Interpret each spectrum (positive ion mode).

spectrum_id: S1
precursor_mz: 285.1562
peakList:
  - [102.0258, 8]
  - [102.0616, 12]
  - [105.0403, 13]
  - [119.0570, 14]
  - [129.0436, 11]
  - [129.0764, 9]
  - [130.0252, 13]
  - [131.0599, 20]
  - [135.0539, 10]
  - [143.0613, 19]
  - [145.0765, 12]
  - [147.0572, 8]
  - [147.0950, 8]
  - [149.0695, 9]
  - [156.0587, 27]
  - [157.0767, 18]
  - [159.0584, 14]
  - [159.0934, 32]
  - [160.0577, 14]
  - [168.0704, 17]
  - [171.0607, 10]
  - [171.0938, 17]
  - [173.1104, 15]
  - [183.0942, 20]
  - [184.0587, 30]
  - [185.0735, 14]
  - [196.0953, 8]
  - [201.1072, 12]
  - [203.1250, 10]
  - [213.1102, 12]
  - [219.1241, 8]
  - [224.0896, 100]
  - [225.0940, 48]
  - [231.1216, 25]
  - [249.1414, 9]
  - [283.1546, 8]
Fragments with one fitting formula: 145.0765 C9H9N2+, 131.0599 C8H7N2+. It comes off at 70 s.

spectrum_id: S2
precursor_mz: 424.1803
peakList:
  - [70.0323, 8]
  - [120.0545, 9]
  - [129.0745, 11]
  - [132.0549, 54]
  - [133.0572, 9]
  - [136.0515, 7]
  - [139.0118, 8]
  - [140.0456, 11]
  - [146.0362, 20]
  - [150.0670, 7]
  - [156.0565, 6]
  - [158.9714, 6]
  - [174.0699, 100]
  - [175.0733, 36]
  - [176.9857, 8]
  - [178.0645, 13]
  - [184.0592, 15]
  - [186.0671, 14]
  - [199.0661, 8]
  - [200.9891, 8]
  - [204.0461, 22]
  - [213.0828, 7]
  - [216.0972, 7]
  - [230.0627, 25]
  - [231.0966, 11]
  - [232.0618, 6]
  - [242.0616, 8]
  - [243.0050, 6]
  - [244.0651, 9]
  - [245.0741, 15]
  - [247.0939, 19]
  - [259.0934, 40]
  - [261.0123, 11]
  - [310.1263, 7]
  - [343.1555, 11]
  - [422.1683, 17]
Fragments with one fitting formula: 132.0549 C7H6N3+. It comes off at 94 s.

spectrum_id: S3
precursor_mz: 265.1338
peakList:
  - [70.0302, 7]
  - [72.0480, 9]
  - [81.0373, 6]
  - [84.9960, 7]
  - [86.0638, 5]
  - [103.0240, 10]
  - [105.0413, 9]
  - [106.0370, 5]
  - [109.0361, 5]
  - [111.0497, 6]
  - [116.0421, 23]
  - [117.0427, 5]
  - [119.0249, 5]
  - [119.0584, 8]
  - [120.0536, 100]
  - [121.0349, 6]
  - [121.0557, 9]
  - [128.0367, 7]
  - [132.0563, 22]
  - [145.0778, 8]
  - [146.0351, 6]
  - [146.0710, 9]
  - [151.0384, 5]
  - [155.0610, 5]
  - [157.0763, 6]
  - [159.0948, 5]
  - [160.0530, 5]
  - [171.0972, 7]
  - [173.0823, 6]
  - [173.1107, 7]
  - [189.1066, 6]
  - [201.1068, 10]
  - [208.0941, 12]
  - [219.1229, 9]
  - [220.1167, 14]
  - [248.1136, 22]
Fragments with one fitting formula: 157.0763 C10H9N2+. It comes off at 124 s.

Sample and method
Source: Asterophora lycoperdoides
MS platform: impact HD
Material: mushroom fruiting body tissue
Extract: methanol
Setting: wild collected, mushroom festival, rural
Dataset: Mount Pisgah Mushrooms 2019 Samples
Keywords: Mushrooms, Mount Pisgah
